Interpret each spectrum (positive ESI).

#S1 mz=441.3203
{(57.070 214) [C4H9+] (71.086 367) [C5H11+] (73.029 45) [C3H5O2+] (80.055 44) (85.101 241) [C6H13+] (87.044 71) [C4H7O2+] (89.060 999) (93.070 85) [C7H9+] (102.067 46) (121.065 603) [C8H9O+] (133.086 552) (147.080 70) [C10H11O+] (165.091 345) [C10H13O2+] (177.112 105) (209.117 114) [C12H17O3+] (247.205 94) [C17H27O+] (291.231 84) [C19H31O2+] (315.180 196) [C16H27O6+]}
What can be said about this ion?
[M+H]+ of C25H44O6; a weak lead is CCCCCCCCCc1ccc(OCCOCCOCCOCCOCCO)cc1 or something close to it. (p = 0.52). Eluted at 407 s.
Chance of each structure for C25H44O6 [M+H]+: CCCCCCCCCc1ccc(OCCOCCOCCOCCOCCO)cc1: 0.28; CCCCCCC(C)(C)c1ccc(OCCOCCOCCOCCOCCO)cc1: 0.14; something else: 0.58

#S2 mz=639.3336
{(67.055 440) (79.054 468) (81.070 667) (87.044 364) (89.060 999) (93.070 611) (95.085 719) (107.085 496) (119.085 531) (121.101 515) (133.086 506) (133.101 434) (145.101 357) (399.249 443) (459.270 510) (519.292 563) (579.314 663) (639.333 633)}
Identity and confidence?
Losses from the precursor: C2H4O2 to 579.314, C6H12O6 to 459.270. Fragments with one fitting formula: 145.101 C11H13+, 121.101 C9H13+, 119.085 C9H11+, 107.085 C8H11+, 95.085 C7H11+, 93.070 C7H9+, 89.060 C4H9O2+, 87.044 C4H7O2+, 81.070 C6H9+, 79.054 C6H7+, 67.055 C5H7+. Often a marker: 89.060 (polyethylene glycol unit); isomers are possible. Candidate ion formulas, none certain: C31H52NaO12+ (score 0.23, explains 100%). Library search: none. Eluted at 408 s.

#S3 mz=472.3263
{(67.055 541) [C5H7+] (71.086 546) [C5H11+] (81.070 625) [C6H9+] (87.044 760) [C4H7O2+] (91.054 553) [C7H7+] (93.070 598) [C7H9+] (95.085 786) [C7H11+] (103.039 999) [C4H7O3+] (105.070 573) [C8H9+] (109.101 520) [C8H13+] (119.085 794) [C9H11+] (121.065 557) [C8H9O+] (133.101 646) (147.117 740) [C11H15+] (161.132 559) [C12H17+] (175.148 557) [C13H19+] (197.117 551) [C11H17O3+] (231.211 877) [C17H27+]}
Annotation?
Best ion formula, uncertain: C25H46NO7+. (p = 0.76). Eluted at 408 s.

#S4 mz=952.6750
{(57.070 249) [C4H9+] (71.086 223) [C5H11+] (73.065 122) [C4H9O+] (85.101 147) [C6H13+] (87.044 185) [C4H7O2+] (89.060 999) [C4H9O2+] (117.091 112) [C6H13O2+] (131.070 41) [C6H11O3+] (133.086 446) (177.112 129) [C8H17O4+] (447.347 47) [C28H47O4+]}
Best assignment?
[M+NH4]+ of C46H94O18; a weak lead is CCCCCCCCCCCCOCCOCCOCCOCCOCCOCCOCCOCCOCCOCCOCCOCCOCCOCCOCCOCCOCCO or something close to it. (p = 0.53). Eluted at 408 s.
Chance of each structure for C46H94O18 [M+NH4]+: CCCCCCCCCCCCOCCOCCOCCOCCOCCOCCOCCOCCOCCOCCOCCOCCOCCOCCOCCOCCOCCO: 0.53; something else: 0.47

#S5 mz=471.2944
{(67.055 406) [C5H7+] (79.054 260) [C6H7+] (81.070 533) [C6H9+] (91.054 414) [C7H7+] (93.070 432) [C7H9+] (95.085 636) [C7H11+] (105.070 496) [C8H9+] (107.085 355) [C8H11+] (109.101 397) [C8H13+] (119.085 718) [C9H11+] (121.101 368) [C9H13+] (133.101 606) (135.117 307) [C10H15+] (147.117 742) [C11H15+] (149.132 283) [C11H17+] (161.132 563) [C12H17+] (175.148 513) [C13H19+] (231.211 999) [C17H27+]}
Best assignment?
Likely formula C25H42O8 ([M+H]+, ion C25H43O8+). (p = 0.81). Eluted at 409 s.
Chance of each structure for C25H42O8 [M+H]+: methyl (E,9S,12S,13S)-9,12,13-triacetyloxyoctadec-10-enoate, CCCCCC(OC(C)=O)C(C=CC(CCCCCCCC(=O)OC)OC(C)=O)OC(C)=O: 0.18; methyl 11,12,15-triacetyloxyoctadec-13-enoate, CCCC(C=CC(OC(C)=O)C(CCCCCCCCCC(=O)OC)OC(C)=O)OC(C)=O: 0.09; something else: 0.73

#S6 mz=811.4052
{(67.055 385) [C5H7+] (79.054 514) [C6H7+] (81.070 596) [C6H9+] (87.044 773) [C4H7O2+] (89.060 999) [C4H9O2+] (91.054 510) [C7H7+] (93.070 674) [C7H9+] (95.085 590) [C7H11+] (105.070 501) [C8H9+] (107.085 437) [C8H11+] (119.085 513) [C9H11+] (121.101 383) [C9H13+] (131.085 445) [C10H11+] (133.086 556) (133.101 342) (145.101 404) [C11H13+] (147.117 314) [C11H15+] (159.117 285) [C12H15+]}
Annotation?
Best ion formula, uncertain: C39H64NaO16+. Another ion of the same compound would help confirm this. (p = 0.70). Eluted at 409 s.

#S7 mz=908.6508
{(57.070 223) [C4H9+] (71.086 218) [C5H11+] (73.065 105) [C4H9O+] (85.101 161) [C6H13+] (87.044 188) [C4H7O2+] (89.060 999) [C4H9O2+] (117.091 102) [C6H13O2+] (131.070 42) [C6H11O3+] (133.086 430) (177.112 124) [C8H17O4+] (447.347 41) [C28H47O4+]}
What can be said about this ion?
[M+NH4]+ of C44H90O17; a weak lead is CCCCCCCCCCCCOCCOCCOCCOCCOCCOCCOCCOCCOCCOCCOCCOCCOCCOCCOCCOCCO or something close to it. (p = 0.51). Eluted at 409 s.
Chance of each structure for C44H90O17 [M+NH4]+: CCCCCCCCCCCCOCCOCCOCCOCCOCCOCCOCCOCCOCCOCCOCCOCCOCCOCCOCCOCCO: 0.25; something else: 0.75

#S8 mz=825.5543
{(57.070 115) [C4H9+] (71.086 200) [C5H11+] (73.029 67) [C3H5O2+] (85.101 131) [C6H13+] (87.044 319) [C4H7O2+] (89.060 854) [C4H9O2+] (90.063 64) (91.054 46) [C7H7+] (93.070 50) [C7H9+] (119.085 47) [C9H11+] (121.065 98) [C8H9O+] (131.070 78) [C6H11O3+] (133.086 400) (147.080 61) [C10H11O+] (177.113 111) [C8H17O4+] (247.207 45) [C17H27O+] (261.221 46) [C18H29O+] (825.555 999) [C40H82NaO15+ precursor]}
Identity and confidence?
Likely formula C40H82O15 ([M+Na]+, ion C40H82NaO15+). Another ion of the same compound would help confirm this. (p = 0.82). Eluted at 410 s.

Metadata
Organism: Homo sapiens
Mass spectrometer: Q Exactive
Study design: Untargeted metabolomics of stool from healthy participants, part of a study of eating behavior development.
Material: stool
Extract: ethanol-water (9:1)
Clinical group: healthy
Method: C18 RP-UHPLC, Q Exactive, positive mode
Project: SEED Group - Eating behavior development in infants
